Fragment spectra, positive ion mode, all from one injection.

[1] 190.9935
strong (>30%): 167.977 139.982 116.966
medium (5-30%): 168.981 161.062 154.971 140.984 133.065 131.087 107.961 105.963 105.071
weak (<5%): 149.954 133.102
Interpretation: Likely inorganic or metal-containing ion. Estimated probability 0.80. RT 2.5 min.

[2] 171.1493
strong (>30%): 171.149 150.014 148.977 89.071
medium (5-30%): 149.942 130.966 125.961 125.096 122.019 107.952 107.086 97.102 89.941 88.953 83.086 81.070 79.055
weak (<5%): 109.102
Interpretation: Best ion formula, uncertain: C9H19N2O+. RT 2.7 min.

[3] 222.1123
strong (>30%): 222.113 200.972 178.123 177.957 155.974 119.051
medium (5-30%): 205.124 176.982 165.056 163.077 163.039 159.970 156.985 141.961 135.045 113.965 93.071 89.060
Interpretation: The ion is C12H16NO3+. RT 2.4 min.

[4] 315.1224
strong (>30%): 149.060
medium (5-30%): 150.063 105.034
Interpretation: [M+H]+ of C18H18O5; probably Diethylene glycol dibenzoate, O=C(OCCOCCOC(=O)c1ccccc1)c1ccccc1 or a near isomer. Estimated probability 0.89. RT 2.2 min.
Peak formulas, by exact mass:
  105.034 = C7H5O+
  149.060 = C9H9O2+
Ranked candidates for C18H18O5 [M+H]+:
  Diethylene glycol dibenzoate, O=C(OCCOCCOC(=O)c1ccccc1)c1ccccc1 (42%)
  none of these (58%)

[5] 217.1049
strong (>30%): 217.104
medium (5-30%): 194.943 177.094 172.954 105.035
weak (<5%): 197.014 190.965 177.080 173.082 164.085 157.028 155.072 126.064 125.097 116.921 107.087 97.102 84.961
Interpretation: Likely inorganic or metal-containing ion. This scan alone may not settle the call. Estimated probability 0.78. RT 2.6 min.

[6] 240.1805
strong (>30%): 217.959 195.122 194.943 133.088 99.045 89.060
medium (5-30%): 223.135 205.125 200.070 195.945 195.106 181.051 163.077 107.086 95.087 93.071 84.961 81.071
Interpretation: Tentatively 3,6,9,12-Tetraoxatetradecan-1-ol, CCOCCOCCOCCOCCO or a related isomer (C10H22O5, [M+NH4]+). Some main peaks are unassigned, so the spectrum may be mixed. RT 2.2 min.

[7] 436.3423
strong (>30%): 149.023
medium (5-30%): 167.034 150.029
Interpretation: Ion C26H46NO4+, likely [M+NH4]+ of C26H42O4; structure open. Class: Benzene and substituted derivatives. Estimated probability 0.84. RT 2.4 min.
Peak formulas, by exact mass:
  149.023 = C8H5O3+
  167.034 = C8H7O4+
Ranked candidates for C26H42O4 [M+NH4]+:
  Dinonyl phthalate, CCCCCCCCCOC(=O)c1ccccc1C(=O)OCCCCCCCCC (10%)
  dinonan-2-yl benzene-1,3-dicarboxylate, CCCCCCCC(C)OC(=O)c1cccc(C(=O)OC(C)CCCCCCC)c1 (3%)
  Di(2,6-dimethyl-4-heptyl) phthalate, CC(C)CC(CC(C)C)OC(=O)c1ccccc1C(=O)OC(CC(C)C)CC(C)C (3%)
  none of these (84%)

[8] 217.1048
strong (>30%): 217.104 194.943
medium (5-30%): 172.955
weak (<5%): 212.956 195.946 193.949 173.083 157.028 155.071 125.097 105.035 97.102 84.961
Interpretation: Likely inorganic or metal-containing ion. Estimated probability 0.80. RT 2.3 min.

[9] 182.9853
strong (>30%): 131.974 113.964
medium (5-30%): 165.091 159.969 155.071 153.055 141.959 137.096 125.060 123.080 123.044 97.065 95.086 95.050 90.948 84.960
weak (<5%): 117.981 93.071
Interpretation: Likely iron adduct ion: FeC5H7N2O2+. This scan alone may not settle the call. Estimated probability 0.92. RT 2.8 min.

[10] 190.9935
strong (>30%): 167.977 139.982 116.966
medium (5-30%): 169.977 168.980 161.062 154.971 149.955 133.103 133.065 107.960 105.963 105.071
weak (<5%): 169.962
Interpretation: Likely inorganic or metal-containing ion. Estimated probability 0.80. RT 2.0 min.

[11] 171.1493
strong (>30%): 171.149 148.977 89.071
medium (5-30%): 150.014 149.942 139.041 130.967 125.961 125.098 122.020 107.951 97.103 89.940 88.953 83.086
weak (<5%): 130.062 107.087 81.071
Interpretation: Best ion formula, uncertain: C9H19N2O+. RT 2.0 min.

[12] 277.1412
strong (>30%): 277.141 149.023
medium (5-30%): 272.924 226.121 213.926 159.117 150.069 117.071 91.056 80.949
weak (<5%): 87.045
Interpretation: Best ion formula, uncertain: C14H22NaO4+. Another ion of the same compound would help confirm this. RT 2.7 min.

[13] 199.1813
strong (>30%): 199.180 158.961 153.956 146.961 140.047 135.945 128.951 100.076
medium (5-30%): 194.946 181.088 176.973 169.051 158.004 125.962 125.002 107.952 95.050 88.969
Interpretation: Best ion formula, uncertain: C11H23N2O+. This spectrum alone may not be enough to confirm it. Some main peaks are unassigned, so the spectrum may be mixed. RT 2.3 min.

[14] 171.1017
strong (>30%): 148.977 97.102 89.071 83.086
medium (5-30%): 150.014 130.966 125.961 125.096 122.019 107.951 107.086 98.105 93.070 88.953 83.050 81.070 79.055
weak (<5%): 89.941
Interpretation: Ion C9H15O3+, likely [M+H]+ of C9H14O3; structure open. Estimated probability 0.76. RT 2.8 min.
Peak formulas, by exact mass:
  79.055 = C6H7+ loss of C3H8O3
  81.070 = C6H9+ loss of C3H6O3
  83.050 = C5H7O+ loss of C4H8O2
  83.086 = C6H11+ loss of C3H4O3
  93.070 = C7H9+ loss of C2H6O3
  97.102 = C7H13+ loss of C2H2O3
  107.086 = C8H11+ loss of CH2O2 + H2O
  125.096 = C8H13O+ loss of CH2O2

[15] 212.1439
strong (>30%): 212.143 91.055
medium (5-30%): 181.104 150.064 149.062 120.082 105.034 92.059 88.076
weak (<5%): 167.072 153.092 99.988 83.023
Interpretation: [M+H]+ of C15H17N, probably dibemethine, CN(Cc1ccccc1)Cc1ccccc1. Class: Benzene and substituted derivatives. Estimated probability 0.73. RT 2.6 min.
Peak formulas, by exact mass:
  91.055 = C7H7+ benzyl/tropylium
  120.082 = C8H10N+ (piece *N(C)Cc1ccccc1)
  212.143 = precursor
Ranked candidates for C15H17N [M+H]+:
  dibemethine, CN(Cc1ccccc1)Cc1ccccc1 (73%)
  none of these (27%)

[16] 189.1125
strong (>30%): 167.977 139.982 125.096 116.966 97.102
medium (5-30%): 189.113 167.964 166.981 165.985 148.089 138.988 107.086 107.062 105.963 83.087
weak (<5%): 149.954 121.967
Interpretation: Best ion formula, uncertain: C9H17O4+. Some main peaks are unassigned, so the spectrum may be mixed. RT 2.8 min.

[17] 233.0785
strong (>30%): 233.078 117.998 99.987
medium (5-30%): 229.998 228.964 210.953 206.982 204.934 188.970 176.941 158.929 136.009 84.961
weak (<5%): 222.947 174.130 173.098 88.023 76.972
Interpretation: The ion is C11H14NaO4+. Another ion of the same compound would help confirm this. Some main peaks are unassigned, so the spectrum may be mixed. RT 2.1 min.

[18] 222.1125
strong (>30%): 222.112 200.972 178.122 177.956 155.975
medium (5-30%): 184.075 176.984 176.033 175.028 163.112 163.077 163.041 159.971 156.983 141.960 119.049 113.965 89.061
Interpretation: The ion is C12H16NO3+. This scan alone may not settle the call. Some main peaks are unassigned, so the spectrum may be mixed. RT 2.8 min.

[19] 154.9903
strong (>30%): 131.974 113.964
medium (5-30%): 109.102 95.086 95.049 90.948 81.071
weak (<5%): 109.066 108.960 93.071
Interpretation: Likely iron adduct ion: FeC4H7N2O+. Estimated probability 0.92. RT 2.6 min.

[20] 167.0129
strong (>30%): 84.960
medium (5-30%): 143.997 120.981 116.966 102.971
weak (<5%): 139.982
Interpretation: Likely inorganic or metal-containing ion. Estimated probability 0.80. RT 2.2 min.

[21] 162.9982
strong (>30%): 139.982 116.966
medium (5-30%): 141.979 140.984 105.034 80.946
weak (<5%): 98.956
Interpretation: Likely inorganic or metal-containing ion. Estimated probability 0.80. RT 2.3 min.

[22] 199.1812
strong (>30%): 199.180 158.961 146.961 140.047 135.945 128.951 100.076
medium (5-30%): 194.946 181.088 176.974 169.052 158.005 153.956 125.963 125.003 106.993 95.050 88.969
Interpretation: Best ion formula, uncertain: C11H23N2O+. This spectrum alone may not be enough to confirm it. Some main peaks are unassigned, so the spectrum may be mixed. RT 2.7 min.

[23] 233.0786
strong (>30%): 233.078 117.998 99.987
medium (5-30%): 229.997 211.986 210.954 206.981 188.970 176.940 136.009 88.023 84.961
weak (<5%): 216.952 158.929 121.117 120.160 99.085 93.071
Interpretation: The ion is C11H14NaO4+. Another ion of the same compound would help confirm this. Some main peaks are unassigned, so the spectrum may be mixed. RT 2.5 min.

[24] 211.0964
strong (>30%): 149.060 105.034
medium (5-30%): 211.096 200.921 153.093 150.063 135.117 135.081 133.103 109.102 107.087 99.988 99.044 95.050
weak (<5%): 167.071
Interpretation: Tentatively 2-(2-Hydroxyethoxy)ethyl benzoate, O=C(OCCOCCO)c1ccccc1 or a related isomer (C11H14O4, [M+H]+). Class: Benzene and substituted derivatives. Estimated probability 0.52. RT 2.1 min.
Peak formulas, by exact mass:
  95.050 = C6H7O+
  99.044 = C5H7O2+
  105.034 = C7H5O+
  107.087 = C8H11+
  109.102 = C8H13+
  135.081 = C9H11O+ loss of C2H4O3
  149.060 = C9H9O2+ loss of C2H6O2
  167.071 = C9H11O3+ loss of C2H4O
  211.096 = precursor
Ranked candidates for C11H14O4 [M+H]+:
  2-(2-Hydroxyethoxy)ethyl benzoate, O=C(OCCOCCO)c1ccccc1 (43%)
  none of these (57%)

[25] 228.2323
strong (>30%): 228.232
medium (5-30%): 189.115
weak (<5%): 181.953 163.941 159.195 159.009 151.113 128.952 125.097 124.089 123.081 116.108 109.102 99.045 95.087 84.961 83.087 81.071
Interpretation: Best ion formula, uncertain: C14H30NO+. This scan alone may not settle the call. RT 2.8 min.

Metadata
Acquired on: Orbitrap (Q-Exactive)
Study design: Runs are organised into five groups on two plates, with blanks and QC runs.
Run type: blank
MassIVE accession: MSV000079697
